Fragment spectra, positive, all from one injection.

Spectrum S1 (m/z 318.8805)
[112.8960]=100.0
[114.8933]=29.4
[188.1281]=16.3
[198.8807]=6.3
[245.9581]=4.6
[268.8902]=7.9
Likely inorganic or metal-containing ion. Eluted at 0.4 min.

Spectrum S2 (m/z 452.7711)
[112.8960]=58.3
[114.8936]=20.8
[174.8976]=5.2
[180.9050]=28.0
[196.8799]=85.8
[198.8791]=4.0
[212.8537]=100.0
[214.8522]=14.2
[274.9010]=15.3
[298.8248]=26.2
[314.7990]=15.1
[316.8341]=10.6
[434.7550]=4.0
Likely inorganic or metal-containing ion. Eluted at 0.4 min.

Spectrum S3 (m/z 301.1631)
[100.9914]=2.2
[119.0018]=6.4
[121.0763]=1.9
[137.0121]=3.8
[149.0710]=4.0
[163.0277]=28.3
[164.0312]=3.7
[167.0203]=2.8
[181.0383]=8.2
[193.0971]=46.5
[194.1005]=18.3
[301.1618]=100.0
The ion is C13H26NaO6+. This ion alone may not settle the call. Eluted at 2.7 min.

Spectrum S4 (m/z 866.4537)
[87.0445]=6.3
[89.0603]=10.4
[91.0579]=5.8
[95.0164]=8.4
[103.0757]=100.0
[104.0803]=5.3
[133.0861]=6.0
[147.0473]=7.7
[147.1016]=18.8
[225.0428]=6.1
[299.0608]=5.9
Fragments with one fitting formula: 89.0603 C4H9O2+, 87.0445 C4H7O2+. Eluted at 10.7 min.

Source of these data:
Source: Homo sapiens
MS platform: Q Exactive
Preparation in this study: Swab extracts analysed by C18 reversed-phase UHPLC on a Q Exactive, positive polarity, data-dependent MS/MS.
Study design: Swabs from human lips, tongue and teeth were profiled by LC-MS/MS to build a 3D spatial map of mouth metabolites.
Material: mouth swab
Method: C18 RP-UHPLC, Q Exactive, positive mode
Data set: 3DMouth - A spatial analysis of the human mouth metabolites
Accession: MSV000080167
